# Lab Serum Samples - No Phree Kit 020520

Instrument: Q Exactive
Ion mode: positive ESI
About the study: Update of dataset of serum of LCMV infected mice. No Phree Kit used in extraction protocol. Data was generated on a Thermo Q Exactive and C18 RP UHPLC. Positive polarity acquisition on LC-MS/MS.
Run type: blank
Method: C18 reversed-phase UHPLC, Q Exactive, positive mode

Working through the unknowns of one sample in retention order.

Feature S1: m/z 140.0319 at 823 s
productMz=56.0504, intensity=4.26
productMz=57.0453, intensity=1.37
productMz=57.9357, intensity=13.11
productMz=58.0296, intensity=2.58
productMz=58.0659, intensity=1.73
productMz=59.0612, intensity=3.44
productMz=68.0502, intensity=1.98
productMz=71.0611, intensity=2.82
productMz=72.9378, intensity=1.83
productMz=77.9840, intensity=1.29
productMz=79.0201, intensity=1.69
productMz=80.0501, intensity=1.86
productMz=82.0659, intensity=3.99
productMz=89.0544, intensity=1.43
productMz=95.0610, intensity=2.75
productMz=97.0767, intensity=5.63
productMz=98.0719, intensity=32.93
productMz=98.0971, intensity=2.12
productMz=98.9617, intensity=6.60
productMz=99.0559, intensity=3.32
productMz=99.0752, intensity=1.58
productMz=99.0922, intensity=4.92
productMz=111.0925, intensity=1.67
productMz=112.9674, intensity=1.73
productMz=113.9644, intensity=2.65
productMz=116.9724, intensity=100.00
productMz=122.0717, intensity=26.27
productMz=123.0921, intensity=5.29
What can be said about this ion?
Unknown.

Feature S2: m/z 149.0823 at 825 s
productMz=62.9829, intensity=2.38
productMz=64.9286, intensity=5.58
productMz=66.0350, intensity=5.56, annotation=C4H4N+ (loss of C3H5N3)
productMz=67.0299, intensity=100.00, annotation=C3H3N2+ (loss of C4H6N2)
productMz=68.0335, intensity=2.61
productMz=68.0476, intensity=1.30
productMz=68.0509, intensity=5.06
productMz=80.0507, intensity=2.21
productMz=80.9491, intensity=2.66
productMz=81.0460, intensity=3.56
productMz=95.0617, intensity=1.69
productMz=106.9581, intensity=2.17
productMz=107.0608, intensity=13.70, annotation=C6H7N2+ (loss of CH2N2)
productMz=108.0568, intensity=9.30, annotation=C5H6N3+ (loss of C2H3N)
productMz=108.0690, intensity=14.09, annotation=C6H8N2+•
productMz=108.9057, intensity=4.19
productMz=109.0651, intensity=1.92
productMz=109.0774, intensity=5.47, annotation=C6H9N2+ (loss of CN2)
productMz=110.0851, intensity=3.01
productMz=116.8926, intensity=1.41
productMz=121.0645, intensity=1.67
productMz=121.0769, intensity=2.34
productMz=122.0717, intensity=11.85, annotation=C6H8N3+ (loss of HCN)
productMz=123.9648, intensity=17.58
productMz=124.9684, intensity=14.34
productMz=126.9888, intensity=1.60
productMz=140.0831, intensity=2.78
productMz=149.0822, intensity=36.84, annotation=C7H9N4+ precursor
Which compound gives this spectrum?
C7H9N4+; most likely C7H8N4 as [M+H]+. No structure assigned. This scan alone may not settle the call. Estimated probability 0.75.
Possible structures for C7H8N4 [M+H]+ (probability): (4,6-Dimethylpyrimidin-2-yl)cyanamide, Cc1cc(C)nc(NC#N)n1 (0.16); (2,6-dimethylpyrimidin-4-yl)cyanamide, Cc1cc(NC#N)nc(C)n1 (0.09); 5,7-dimethyl-[1,2,4]triazolo[1,5-a]pyrimidine, Cc1cc(C)n2ncnc2n1 (0.05); not listed (0.70)

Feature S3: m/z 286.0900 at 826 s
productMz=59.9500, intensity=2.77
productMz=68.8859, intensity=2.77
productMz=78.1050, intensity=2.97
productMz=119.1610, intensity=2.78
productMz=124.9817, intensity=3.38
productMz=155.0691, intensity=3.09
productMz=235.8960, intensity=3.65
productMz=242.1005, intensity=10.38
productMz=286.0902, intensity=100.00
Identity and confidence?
Ion formula probably C10H17NNaO7+. This ion alone may not settle the call.
